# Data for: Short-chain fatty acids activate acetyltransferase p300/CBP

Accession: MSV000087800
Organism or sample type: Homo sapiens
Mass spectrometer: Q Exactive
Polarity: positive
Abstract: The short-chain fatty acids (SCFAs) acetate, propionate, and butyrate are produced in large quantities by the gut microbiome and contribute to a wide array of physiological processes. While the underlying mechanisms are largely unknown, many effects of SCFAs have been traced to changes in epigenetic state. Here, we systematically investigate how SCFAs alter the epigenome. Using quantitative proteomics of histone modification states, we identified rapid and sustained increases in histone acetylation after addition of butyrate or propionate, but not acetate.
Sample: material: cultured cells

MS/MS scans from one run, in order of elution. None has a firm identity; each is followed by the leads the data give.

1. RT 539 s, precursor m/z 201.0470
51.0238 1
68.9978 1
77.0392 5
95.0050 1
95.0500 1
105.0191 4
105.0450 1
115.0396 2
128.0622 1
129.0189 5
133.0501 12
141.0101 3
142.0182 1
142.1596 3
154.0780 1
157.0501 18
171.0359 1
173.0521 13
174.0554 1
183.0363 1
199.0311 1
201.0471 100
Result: Ion formula probably C12H10OP+. This scan alone may not settle the call.

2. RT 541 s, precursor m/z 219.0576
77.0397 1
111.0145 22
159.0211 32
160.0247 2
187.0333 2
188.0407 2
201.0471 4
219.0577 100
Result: Ion formula probably C12H12O2P+.

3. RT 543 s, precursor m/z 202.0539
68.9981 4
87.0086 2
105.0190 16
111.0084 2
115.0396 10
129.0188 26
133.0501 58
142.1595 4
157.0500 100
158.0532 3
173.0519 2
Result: Small ions: 115.0396 C5H7O3+.

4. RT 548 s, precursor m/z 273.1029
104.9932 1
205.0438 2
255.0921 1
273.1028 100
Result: Ion formula C18H13N2O+; adduct and structure open. This scan alone may not settle the call.

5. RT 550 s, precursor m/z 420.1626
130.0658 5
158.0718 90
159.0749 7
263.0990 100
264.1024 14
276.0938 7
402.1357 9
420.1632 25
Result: Small ions: 158.0718 C9H8N3+. Tentative formulas, best first: C20H27ClN5OS+, score 0.09.

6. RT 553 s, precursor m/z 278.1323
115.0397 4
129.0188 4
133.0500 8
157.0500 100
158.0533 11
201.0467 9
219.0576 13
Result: Likely Triethyl citrate, CCOC(=O)CC(O)(CC(=O)OCC)C(=O)OCC (C12H20O7, [M+H]+). Class: Carboxylic acids and derivatives. What was isolated is the M+1 isotope of that ion.

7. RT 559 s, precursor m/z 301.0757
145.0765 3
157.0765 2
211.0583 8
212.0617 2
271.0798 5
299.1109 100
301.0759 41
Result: Ion formula probably C18H15NaOP+. This ion alone may not settle the call. Much of the strong signal is not assigned to this ion.

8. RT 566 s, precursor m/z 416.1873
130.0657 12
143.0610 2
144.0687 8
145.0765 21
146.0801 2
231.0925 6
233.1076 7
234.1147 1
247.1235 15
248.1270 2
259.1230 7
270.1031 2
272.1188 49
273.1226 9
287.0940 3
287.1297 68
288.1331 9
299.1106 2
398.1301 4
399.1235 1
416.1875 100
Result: Small ions: 145.0765 C9H9N2+, 130.0657 C9H8N+. Commonly read as 130.0657 (indole methylene), though other structures fit.

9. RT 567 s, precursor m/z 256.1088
186.0669 100 C10H8N3O+ (C4H6O lost)
187.0703 9
Result: Ion formula probably C14H14N3O2+.

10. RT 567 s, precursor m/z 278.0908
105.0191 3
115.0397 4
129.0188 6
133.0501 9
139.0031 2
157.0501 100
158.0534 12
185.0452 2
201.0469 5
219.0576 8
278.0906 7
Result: Unknown.

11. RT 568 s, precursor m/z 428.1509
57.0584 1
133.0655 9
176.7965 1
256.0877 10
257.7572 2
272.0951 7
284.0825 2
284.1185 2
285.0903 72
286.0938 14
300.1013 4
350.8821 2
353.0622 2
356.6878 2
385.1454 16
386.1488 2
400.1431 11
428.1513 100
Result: Losses from the precursor: HNCO to 385.1454. Tentative formulas, best first: C24H24ClN3NaO+, score 0.09.

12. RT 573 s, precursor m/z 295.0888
157.0500 7
158.0533 1
201.0469 5
202.0501 1
203.0919 1
219.0576 23 C12H12O2P+ (C6H4 lost)
220.0609 3
235.0524 7
236.0558 1
295.0888 100 C18H16O2P+ precursor
Result: Likely O=P(Oc1ccccc1)(c1ccccc1)c1ccccc1 (C18H15O2P, [M+H]+).
Structure candidates for C18H15O2P [M+H]+, most likely first: O=P(Oc1ccccc1)(c1ccccc1)c1ccccc1 (0.74); none of these (0.26)

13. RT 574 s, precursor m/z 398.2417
86.0974 1 C5H12N+
118.1233 3 C6H16NO+
313.1766 1 C16H24N3NaO2+•
379.2688 1
398.2421 100 C21H33N3NaO3+ precursor
Result: [M+Na]+ of C21H33N3O3; best candidate, uncertain: CC(C)(C)C(=O)Nc1cc(NC(=O)C(C)(C)C)cc(NC(=O)C(C)(C)C)c1. This ion alone may not settle the call.

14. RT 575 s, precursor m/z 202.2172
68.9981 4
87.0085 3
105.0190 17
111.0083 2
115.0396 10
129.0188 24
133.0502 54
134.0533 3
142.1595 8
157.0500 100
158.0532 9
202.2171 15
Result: Ion formula probably C12H28NO+. The call may need more than this one scan. Much of the strong signal is not assigned to this ion.

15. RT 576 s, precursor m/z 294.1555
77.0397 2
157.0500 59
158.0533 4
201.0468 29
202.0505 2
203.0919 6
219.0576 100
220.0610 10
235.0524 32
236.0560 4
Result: Ion formula C12H24NO7+; adduct and structure open. Much of the strong signal is not assigned to this ion.

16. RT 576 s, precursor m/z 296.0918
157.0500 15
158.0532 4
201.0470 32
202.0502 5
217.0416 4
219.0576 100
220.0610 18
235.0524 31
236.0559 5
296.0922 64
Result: [M+H]+ of C18H15O2P; best candidate, uncertain: O=P(Oc1ccccc1)(c1ccccc1)c1ccccc1. What was isolated is the M+1 isotope of that ion.

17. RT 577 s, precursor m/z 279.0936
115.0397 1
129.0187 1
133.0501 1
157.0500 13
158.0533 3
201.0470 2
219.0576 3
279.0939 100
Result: Ion formula probably C18H16OP+.

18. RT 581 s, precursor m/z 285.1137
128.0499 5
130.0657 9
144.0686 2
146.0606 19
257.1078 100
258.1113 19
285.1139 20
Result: Ion formula probably C18H13N4+.

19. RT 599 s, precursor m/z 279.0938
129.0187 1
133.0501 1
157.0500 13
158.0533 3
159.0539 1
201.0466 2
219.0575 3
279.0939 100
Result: Ion formula probably C18H16OP+.

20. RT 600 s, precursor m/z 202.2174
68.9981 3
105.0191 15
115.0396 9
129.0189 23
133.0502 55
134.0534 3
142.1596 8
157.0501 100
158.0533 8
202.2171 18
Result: Ion formula probably C12H28NO+. The call may need more than this one scan. Much of the strong signal is not assigned to this ion.

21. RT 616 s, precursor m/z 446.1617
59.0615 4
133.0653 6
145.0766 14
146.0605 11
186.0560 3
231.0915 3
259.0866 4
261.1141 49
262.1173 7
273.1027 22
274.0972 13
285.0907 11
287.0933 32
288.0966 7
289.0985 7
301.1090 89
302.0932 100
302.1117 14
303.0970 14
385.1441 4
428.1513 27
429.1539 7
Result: Losses from the precursor: H2O to 428.1513. Small ions: 145.0766 C9H9N2+.

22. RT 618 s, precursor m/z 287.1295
143.0608 2
144.0688 28 C9H8N2+•
145.0719 2
270.1032 62 C18H12N3+ (NH3 lost)
271.1101 22
272.1145 4
287.1298 100 C18H15N4+ precursor
Result: Ion formula probably C18H15N4+.
Structure candidates for C18H14N4 [M+H]+, most likely first: Nc1ccc(-c2ccc(N)c3cccnc23)c2ncccc12 (in silico) (0.11); none of these (0.89)
